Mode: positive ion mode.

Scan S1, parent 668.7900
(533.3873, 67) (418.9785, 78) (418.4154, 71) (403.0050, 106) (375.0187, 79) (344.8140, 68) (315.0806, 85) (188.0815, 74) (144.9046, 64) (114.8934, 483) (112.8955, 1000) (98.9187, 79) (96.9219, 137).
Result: Reads as inorganic or metal-containing ion. Retention 0.3 min.

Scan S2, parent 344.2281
(327.2017, 219)(C14H31O8+) (227.3383, 46) (199.5800, 55) (133.0861, 531)(C6H13O3+) (89.0598, 1000)(C4H9O2+) (73.3225, 44) (52.0921, 40).
Result: [M+NH4]+ of C14H30O8: heptaethylene glycol, OCCOCCOCCOCCOCCOCCOCCO. Likely class: Organooxygen compounds. Retention 2.3 min.
Ranked candidates for C14H30O8 [M+NH4]+: heptaethylene glycol, OCCOCCOCCOCCOCCOCCOCCO, p=95%; something else, p=5%

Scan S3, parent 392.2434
(392.2431, 1000)(C22H34NO5+ precursor) (293.0407, 85) (288.0331, 84) (246.1847, 560)(C16H24NO+) (229.9877, 83) (51.9656, 54).
Result: Tentative composition C22H34NO5+. Retention 3.7 min.

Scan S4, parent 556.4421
(482.5060, 79) (371.2256, 80) (177.1126, 105)(C8H17O4+) (133.0858, 603)(C6H13O3+) (89.0597, 1000)(C4H9O2+).
Result: [M+NH4]+ of C28H58O9; probably Octaethylene glycol monododecyl ether, CCCCCCCCCCCCOCCOCCOCCOCCOCCOCCOCCOCCO or a near isomer. Likely class: Organooxygen compounds. Retention 6.9 min.
Ranked candidates for C28H58O9 [M+NH4]+: Octaethylene glycol monododecyl ether, CCCCCCCCCCCCOCCOCCOCCOCCOCCOCCOCCOCCO, p=77%; something else, p=23%

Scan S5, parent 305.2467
(305.2468, 1000)(C20H33O2+ precursor) (177.1636, 70)(C13H21+) (121.1011, 122)(C9H13+) (119.0858, 99)(C9H11+) (95.0852, 77)(C7H11+) (93.0696, 125)(C7H9+) (92.9893, 60) (90.9769, 65) (81.0700, 73)(C6H9+) (69.0702, 73)(C5H9+) (67.0542, 100)(C5H7+) (50.9313, 49).
Result: Composition C20H33O2+; not identified further. Likely class: Fatty Acyls. Retention 7.8 min.

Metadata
Source: Mus musculus
Mass spectrometer: Q Exactive
Treatment: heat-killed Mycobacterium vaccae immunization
Social defeat: yes
Setting: chronic disruption of rhythms
Latitude and longitude as deposited: 40.10 N, 107.25 W
Material: blood plasma
Time: day 64
Method: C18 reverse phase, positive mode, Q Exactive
Strain: C57BL/6N
Dataset: ONR Primary - plasma
Repository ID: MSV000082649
